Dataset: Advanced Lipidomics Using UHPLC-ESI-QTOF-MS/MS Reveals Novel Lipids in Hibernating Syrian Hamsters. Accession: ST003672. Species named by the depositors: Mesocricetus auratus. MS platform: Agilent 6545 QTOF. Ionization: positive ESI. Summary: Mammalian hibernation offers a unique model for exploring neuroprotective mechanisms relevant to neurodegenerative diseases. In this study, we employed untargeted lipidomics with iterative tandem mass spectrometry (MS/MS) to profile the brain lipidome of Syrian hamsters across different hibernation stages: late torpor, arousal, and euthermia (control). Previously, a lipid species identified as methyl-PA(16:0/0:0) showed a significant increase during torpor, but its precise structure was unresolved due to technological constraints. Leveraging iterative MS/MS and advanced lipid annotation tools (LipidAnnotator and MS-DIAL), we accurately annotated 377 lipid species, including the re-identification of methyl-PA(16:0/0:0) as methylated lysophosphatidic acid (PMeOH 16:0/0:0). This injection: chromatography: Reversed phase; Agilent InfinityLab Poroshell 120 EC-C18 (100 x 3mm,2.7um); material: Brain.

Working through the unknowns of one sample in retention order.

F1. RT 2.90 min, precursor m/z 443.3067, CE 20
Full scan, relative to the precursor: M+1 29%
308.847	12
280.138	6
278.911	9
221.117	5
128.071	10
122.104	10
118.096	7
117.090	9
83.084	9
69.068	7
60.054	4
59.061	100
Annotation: By mass alone: 118.096 C4H12N3O+, 83.084 C6H11+, 59.061 C2H7N2+.

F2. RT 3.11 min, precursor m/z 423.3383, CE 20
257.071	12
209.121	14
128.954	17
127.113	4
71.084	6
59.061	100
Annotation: By mass alone: 71.084 C5H11+, 59.061 C2H7N2+. Tentative formulas, best first: C28H43N2O+ (59% of fragment height).

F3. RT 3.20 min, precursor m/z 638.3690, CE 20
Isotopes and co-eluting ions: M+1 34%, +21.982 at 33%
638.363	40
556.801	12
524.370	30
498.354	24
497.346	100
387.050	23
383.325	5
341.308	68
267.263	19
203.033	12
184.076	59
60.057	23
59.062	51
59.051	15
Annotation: Mass differences fit C2H8NO4P to 497.346. By mass alone: 59.062 C2H7N2+, 59.051 C3H7O+.

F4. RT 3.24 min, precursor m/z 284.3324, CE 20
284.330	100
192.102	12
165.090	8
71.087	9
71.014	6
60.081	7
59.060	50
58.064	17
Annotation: Tentative composition C19H42N+.

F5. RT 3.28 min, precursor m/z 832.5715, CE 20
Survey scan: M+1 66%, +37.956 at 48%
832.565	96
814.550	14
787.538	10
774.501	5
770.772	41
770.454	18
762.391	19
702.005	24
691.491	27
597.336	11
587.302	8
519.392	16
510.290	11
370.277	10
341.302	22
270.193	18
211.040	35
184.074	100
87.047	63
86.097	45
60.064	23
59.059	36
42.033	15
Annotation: By mass alone: 86.097 C5H12N+, 59.059 C2H7N2+, 42.033 C2H4N+.

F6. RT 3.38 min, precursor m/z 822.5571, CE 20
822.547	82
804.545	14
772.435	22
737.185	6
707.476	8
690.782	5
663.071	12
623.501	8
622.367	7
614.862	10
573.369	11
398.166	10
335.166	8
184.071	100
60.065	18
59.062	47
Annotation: Mass differences fit H2O to 804.545. By mass alone: 59.062 C2H7N2+.

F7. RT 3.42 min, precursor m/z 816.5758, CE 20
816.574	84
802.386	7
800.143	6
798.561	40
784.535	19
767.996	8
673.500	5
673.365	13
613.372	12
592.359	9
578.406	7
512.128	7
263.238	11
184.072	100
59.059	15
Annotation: Mass differences fit H2O to 798.561. By mass alone: 59.059 C2H7N2+.

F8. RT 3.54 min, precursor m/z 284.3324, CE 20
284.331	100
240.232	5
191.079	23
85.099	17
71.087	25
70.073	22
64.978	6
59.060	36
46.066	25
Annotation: By mass alone: 71.087 C5H11+, 59.060 C2H7N2+, 46.066 C2H8N+.

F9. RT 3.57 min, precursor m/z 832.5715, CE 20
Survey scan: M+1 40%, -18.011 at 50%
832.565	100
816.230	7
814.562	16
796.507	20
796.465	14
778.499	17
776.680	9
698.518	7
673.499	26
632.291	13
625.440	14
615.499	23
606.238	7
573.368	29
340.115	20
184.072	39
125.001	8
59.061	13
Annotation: Mass differences fit H2O to 814.562. By mass alone: 59.061 C2H7N2+.

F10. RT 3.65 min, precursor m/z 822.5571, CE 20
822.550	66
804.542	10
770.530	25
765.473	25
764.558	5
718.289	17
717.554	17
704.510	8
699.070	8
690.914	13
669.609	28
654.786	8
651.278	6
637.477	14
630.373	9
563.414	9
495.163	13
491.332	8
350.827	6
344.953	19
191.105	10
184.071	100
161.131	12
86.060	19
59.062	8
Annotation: Mass differences fit H2O to 804.542. By mass alone: 86.060 C4H8NO+, 59.062 C2H7N2+.

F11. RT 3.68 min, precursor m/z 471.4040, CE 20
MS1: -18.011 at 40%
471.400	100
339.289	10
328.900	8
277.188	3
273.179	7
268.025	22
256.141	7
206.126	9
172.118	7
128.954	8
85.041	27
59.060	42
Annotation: By mass alone: 85.041 C3H5N2O+, 59.060 C2H7N2+.

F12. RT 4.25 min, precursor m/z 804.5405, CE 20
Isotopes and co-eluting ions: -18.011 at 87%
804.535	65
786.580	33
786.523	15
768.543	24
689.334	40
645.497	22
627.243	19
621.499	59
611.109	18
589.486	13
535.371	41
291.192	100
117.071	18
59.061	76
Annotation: Mass differences fit H2O to 786.523. By mass alone: 59.061 C2H7N2+.

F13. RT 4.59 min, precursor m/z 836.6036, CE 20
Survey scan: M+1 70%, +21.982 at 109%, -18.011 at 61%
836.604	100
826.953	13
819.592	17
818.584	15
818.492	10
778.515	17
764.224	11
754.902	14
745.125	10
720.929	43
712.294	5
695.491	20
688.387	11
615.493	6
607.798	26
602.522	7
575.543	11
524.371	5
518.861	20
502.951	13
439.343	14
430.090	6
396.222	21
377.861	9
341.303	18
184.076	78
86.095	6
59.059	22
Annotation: By mass alone: 86.095 C5H12N+, 59.059 C2H7N2+.

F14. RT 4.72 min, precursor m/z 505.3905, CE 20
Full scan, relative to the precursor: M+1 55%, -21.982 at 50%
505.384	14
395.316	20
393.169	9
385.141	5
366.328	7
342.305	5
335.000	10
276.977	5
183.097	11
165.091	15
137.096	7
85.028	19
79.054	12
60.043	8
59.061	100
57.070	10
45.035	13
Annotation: By mass alone: 60.043 C2H6NO+, 59.061 C2H7N2+, 57.070 C4H9+, 45.035 C2H5O+.

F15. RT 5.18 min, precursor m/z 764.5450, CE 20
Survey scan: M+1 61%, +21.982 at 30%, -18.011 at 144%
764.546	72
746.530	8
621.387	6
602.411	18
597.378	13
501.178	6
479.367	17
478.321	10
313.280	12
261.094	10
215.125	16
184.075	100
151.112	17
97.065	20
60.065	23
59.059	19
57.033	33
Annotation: Tentative composition C40H79NO10P+. Confidence 0.68.
Peak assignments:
  57.033 = C3H5O+
  97.065 = C6H9O+
  151.112 = C10H15O+
  184.075 = C12H10NO+
  479.367 = C29H51O5+
  597.378 = C29H58O10P+
  602.411 = C32H61NO7P+
  746.530 = C40H77NO9P+ (H2O lost)
  764.546 = C40H79NO10P+ (precursor)

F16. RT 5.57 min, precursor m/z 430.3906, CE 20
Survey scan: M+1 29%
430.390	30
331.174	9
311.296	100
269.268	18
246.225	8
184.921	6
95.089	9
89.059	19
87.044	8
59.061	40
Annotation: By mass alone: 89.059 C4H9O2+, 87.044 C4H7O2+, 59.061 C2H7N2+.

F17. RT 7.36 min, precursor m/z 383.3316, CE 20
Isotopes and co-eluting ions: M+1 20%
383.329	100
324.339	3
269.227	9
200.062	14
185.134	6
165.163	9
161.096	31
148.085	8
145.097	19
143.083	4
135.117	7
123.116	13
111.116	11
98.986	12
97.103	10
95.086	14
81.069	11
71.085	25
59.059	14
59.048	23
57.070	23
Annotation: Tentative composition C27H43O+. This spectrum alone may not be enough to confirm it. Confidence 0.64.
Possible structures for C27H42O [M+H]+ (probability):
  3,5-cholestadien-7-one, CC(C)CCCC(C)C1CCC2C3C(=O)C=C4C=CCCC4(C)C3CCC12C, p=0.11
  Cholest-4,6-Dien-3-One, CC(C)CCCC(C)C1CCC2C3C=CC4=CC(=O)CCC4(C)C3CCC12C, p=0.05
  not listed, p=0.84
Peak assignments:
  57.070 = C4H9+
  59.048 = C3H7O+
  71.085 = C5H11+
  81.069 = C6H9+
  95.086 = C7H11+
  111.116 = C8H15+
  123.116 = C9H15+
  135.117 = C10H15+
  161.096 = C11H13O+
  165.163 = C12H21+
  185.134 = C14H17+
  269.227 = C20H29+
  383.329 = C27H43O+ (precursor)

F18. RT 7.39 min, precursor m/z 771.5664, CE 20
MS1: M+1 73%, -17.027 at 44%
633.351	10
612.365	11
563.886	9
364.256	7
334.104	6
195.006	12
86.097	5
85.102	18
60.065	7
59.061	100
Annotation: By mass alone: 86.097 C5H12N+, 85.102 C6H13+, 59.061 C2H7N2+.

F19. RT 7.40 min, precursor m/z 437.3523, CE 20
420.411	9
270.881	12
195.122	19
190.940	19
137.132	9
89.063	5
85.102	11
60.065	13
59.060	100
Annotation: By mass alone: 85.102 C6H13+, 59.060 C2H7N2+.
